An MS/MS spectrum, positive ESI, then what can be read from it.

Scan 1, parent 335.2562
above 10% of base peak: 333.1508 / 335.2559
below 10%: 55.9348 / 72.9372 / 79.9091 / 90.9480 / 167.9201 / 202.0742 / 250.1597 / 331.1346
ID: Ion formula C19H36NaO3+; adduct and structure open. Another ion of the same compound would help confirm this. Observed at 479 s.

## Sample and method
Organism or sample type: Mus musculus
Mass spectrometer: Q Exactive
Preparation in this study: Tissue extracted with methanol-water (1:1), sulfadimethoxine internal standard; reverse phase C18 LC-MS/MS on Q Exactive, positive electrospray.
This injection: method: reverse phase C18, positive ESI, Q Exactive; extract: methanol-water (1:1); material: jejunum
Project: ABX 3D Mouse Plates 1-16
Repository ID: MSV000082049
